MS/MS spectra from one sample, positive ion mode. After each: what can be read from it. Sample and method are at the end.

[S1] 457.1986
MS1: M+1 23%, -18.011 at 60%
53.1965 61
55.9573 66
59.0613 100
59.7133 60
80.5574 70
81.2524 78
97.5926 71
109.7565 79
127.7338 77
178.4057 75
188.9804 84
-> Ion formula C24H34KO6+; adduct and structure open. This ion alone may not settle the call. Some main peaks are unassigned, so the spectrum may be mixed. tR 4.7 min. Energy setting: 30.

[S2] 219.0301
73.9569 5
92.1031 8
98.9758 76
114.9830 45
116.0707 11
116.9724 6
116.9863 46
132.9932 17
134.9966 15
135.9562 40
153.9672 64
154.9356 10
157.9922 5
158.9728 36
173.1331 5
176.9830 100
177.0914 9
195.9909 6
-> Reads as inorganic or metal-containing ion. (p = 0.80) The spectrum may be mixed. tR 4.7 min. Energy setting: 30.

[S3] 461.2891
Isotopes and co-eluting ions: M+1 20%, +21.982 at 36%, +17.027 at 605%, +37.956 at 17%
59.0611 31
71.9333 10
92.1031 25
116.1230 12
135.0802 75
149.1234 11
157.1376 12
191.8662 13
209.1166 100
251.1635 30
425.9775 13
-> Ion formula probably C27H41O6+. This ion alone may not settle the call. tR 4.7 min. Energy setting: 30.

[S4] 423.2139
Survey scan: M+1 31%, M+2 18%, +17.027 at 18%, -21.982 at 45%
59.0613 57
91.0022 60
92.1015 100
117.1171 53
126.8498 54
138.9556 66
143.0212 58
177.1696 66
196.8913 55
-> Ion formula C24H32NaO5+; adduct and structure open. This ion alone may not settle the call. Some main peaks are unassigned, so the spectrum may be mixed. tR 4.8 min. Energy setting: 30.

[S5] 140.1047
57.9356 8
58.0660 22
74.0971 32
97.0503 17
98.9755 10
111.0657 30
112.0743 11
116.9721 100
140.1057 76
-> No annotation. The spectrum may be mixed. tR 4.9 min. Energy setting: 30.

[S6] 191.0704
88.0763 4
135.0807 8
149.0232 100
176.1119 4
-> Ion formula probably C11H11O3+. (p = 0.54) The spectrum may be mixed. tR 4.9 min. Energy setting: 30.

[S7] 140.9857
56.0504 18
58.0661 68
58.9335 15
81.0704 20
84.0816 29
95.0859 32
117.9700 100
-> No confident match or formula. The spectrum may be mixed. tR 5.0 min. Energy setting: 30.

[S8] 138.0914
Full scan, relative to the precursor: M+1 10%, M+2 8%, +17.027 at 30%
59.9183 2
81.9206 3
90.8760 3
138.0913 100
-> Ion formula probably C8H12NO+. tR 5.0 min. Energy setting: 30.

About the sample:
Organism or sample type: Homo sapiens
Mass spectrometer: Thermo Q Exactive Orbitrap
Sample metadata: material: cultured CD34+-derived reticulocytes; extract: MeOH:MeCN:H2O (5:3:2); method: lipidomics, positive mode
Project: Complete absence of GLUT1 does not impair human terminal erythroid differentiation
